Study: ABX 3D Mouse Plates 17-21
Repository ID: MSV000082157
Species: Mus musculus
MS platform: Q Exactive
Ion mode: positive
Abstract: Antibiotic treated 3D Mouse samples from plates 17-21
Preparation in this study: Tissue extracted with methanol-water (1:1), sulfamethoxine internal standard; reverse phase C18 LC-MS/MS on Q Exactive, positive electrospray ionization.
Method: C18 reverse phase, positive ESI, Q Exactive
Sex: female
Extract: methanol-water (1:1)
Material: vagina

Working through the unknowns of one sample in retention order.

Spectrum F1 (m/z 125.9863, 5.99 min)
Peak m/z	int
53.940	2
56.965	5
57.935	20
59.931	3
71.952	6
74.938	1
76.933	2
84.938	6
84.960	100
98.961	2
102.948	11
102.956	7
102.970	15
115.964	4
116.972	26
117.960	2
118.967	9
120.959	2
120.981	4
Reads as inorganic or metal-containing ion. (p = 0.80)

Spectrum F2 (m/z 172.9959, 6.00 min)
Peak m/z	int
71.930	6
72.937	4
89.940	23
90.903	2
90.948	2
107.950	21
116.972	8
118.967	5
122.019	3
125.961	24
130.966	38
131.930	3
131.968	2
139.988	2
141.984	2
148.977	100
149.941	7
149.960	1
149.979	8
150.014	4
Reads as inorganic or metal-containing ion. (p = 0.80)

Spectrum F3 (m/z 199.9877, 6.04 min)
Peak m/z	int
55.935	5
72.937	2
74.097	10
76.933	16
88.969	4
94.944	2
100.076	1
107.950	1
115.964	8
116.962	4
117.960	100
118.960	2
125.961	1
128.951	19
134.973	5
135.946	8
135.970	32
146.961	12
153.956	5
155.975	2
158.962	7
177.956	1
Reads as inorganic or metal-containing ion. (p = 0.80)

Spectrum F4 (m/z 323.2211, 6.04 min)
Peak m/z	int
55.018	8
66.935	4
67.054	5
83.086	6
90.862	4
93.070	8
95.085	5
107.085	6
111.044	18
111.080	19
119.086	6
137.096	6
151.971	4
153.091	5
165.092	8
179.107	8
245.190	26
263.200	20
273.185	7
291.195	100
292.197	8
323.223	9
Tentatively the lipid FA 18:4;O2 methyl ester (C19H30O4, [M+H]+). (p = 0.60).
Peak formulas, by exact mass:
- 55.018 C3H3O+
- 67.054 C5H7+
- 83.086 C6H11+
- 93.070 C7H9+
- 95.085 C7H11+
- 107.085 C8H11+
- 111.044 C6H7O2+
- 111.080 C7H11O+
- 119.086 C9H11+
- 137.096 C9H13O+
- 153.091 C9H13O2+
- 179.107 C11H15O2+
- 245.190 C17H25O+ (loss of C2H6O3)
- 263.200 C17H27O2+ (loss of C2H4O2)
- 273.185 C18H25O2+ (loss of CH6O2)
- 291.195 C18H27O3+ (loss of CH4O)
- 323.223 C19H31O4+ (precursor)

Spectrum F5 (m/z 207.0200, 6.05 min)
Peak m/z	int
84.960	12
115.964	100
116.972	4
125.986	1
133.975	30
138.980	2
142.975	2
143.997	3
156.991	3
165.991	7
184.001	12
Reads as inorganic or metal-containing ion. (p = 0.80)

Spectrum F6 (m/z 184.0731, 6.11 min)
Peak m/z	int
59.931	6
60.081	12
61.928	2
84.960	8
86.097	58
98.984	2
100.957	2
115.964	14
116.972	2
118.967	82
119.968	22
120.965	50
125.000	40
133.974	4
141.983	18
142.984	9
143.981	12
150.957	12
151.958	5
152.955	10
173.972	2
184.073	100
The ion is C5H15NO4P+. Much of the strong signal is not assigned to this ion.

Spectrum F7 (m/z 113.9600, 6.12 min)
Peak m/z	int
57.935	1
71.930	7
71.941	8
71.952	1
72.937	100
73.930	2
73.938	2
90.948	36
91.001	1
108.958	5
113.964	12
Reads as inorganic or metal-containing ion. (p = 0.80)

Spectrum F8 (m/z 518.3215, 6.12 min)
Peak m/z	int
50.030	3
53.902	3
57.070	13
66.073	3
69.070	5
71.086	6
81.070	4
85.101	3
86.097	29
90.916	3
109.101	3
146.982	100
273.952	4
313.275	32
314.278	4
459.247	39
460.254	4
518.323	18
Likely the lipid LPC 16:0 (C24H50NO7P, [M+Na]+). (p = 0.71).
Peak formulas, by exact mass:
- 57.070 C4H9+
- 69.070 C5H9+
- 71.086 C5H11+
- 86.097 C5H12N+
- 146.982 C2H5NaO4P+
- 313.275 C19H37O3+
- 518.323 C24H50NNaO7P+ (precursor)

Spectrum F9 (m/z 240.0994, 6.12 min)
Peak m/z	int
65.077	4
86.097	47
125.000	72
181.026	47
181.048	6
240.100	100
Tentatively C[N+](C)(C)CCOP(=O)(O)OCCC=O or a related isomer (C8H19NO5P, [M]+). (p = 0.50).
Peak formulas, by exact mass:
- 86.097 C5H12N+
- 125.000 C2H6O4P+
- 181.026 C5H10O5P+ (loss of C3H9N)
- 240.100 C8H19NO5P+ (precursor)
Structure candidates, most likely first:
- Glycero-3-phosphocholine, C[N+](C)(C)CCOP(=O)([O-])OCC(O)CO as [M+H-H2O]+ 30%
- C[N+](C)(C)CCOP(=O)(O)OCCC=O as [M]+ 21%
- C[N+](C)(C)CCOP(=O)([O-])OCC1CO1 as [M+H]+ 6%
- 2-oxopropyl 2-(trimethylazaniumyl)ethyl phosphate, CC(=O)COP(=O)([O-])OCC[N+](C)(C)C as [M]+ 6%
- none of these 37%

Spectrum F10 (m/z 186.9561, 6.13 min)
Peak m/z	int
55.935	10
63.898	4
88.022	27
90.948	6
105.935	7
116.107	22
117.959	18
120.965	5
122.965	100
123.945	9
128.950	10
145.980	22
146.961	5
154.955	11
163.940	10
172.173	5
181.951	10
Reads as inorganic or metal-containing ion. (p = 0.80)

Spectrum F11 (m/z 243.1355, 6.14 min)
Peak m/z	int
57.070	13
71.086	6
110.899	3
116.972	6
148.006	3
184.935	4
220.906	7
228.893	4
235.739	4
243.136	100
The ion is C14H20NaO2+. This ion alone may not settle the call.

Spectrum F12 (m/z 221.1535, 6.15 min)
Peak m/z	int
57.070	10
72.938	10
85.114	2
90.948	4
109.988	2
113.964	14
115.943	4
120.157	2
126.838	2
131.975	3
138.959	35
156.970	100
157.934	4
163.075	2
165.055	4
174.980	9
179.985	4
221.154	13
The ion is C14H21O2+. This scan alone may not settle the call. Much of the strong signal is not assigned to this ion.

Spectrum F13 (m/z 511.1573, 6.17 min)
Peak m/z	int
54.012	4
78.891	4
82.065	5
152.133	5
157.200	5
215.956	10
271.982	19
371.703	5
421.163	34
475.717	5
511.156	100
Tentative composition C25H28NaO10+. This scan alone may not settle the call.

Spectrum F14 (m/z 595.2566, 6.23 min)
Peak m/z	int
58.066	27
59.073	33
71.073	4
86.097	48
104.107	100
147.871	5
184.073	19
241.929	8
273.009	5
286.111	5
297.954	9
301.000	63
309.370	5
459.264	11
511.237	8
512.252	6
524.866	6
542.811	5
No confident formula. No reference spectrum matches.

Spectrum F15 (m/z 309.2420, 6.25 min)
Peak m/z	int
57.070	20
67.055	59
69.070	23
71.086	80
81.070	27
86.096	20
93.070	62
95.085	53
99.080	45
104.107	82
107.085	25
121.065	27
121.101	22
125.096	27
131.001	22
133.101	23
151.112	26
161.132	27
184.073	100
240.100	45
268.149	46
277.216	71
Neutral losses: CH4O to 277.216. No confident formula. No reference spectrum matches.

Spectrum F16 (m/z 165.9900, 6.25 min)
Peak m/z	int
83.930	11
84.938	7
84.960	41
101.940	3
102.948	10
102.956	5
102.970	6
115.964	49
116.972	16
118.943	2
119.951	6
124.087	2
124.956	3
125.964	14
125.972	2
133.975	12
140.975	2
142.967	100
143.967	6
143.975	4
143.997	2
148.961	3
Reads as inorganic or metal-containing ion. (p = 0.80)

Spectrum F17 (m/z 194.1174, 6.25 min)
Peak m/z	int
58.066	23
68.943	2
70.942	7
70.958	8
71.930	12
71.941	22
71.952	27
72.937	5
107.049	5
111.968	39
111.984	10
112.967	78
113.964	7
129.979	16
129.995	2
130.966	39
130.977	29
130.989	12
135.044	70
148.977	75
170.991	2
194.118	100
The ion is C11H16NO2+. Much of the strong signal is not assigned to this ion.

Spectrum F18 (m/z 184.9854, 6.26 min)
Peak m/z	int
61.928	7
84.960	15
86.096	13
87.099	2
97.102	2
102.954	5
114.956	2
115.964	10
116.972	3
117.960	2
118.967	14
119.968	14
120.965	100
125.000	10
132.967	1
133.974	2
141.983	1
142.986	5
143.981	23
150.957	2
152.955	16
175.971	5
Reads as inorganic or metal-containing ion. (p = 0.80)

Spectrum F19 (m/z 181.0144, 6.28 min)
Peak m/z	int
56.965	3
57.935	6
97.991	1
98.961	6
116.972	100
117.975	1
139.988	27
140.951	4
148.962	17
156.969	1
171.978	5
Reads as inorganic or metal-containing ion. (p = 0.80)

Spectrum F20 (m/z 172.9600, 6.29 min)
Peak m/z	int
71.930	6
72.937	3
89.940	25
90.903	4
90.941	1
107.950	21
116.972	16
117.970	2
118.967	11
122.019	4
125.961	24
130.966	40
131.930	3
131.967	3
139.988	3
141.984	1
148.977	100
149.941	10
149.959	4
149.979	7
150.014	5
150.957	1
Reads as inorganic or metal-containing ion. (p = 0.80)

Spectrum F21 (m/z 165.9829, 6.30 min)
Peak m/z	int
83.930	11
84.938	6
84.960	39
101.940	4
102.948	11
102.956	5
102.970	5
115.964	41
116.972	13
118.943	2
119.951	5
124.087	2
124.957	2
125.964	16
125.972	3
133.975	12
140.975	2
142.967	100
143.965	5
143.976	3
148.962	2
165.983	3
Reads as inorganic or metal-containing ion. (p = 0.80)

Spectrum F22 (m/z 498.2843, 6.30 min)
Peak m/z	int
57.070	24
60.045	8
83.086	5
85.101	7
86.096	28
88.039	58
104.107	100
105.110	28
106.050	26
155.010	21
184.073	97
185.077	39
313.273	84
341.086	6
Tentatively the lipid LPS 16:0 (C22H44NO9P, [M+H]+). (p = 0.69).
Peak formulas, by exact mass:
- 57.070 C4H9+
- 60.045 C2H6NO+
- 83.086 C6H11+
- 85.101 C6H13+
- 86.096 C5H12N+
- 88.039 C3H6NO2+
- 104.107 C5H14NO+
- 106.050 C3H8NO3+
- 155.010 C3H8O5P+
- 184.073 C5H15NO4P+
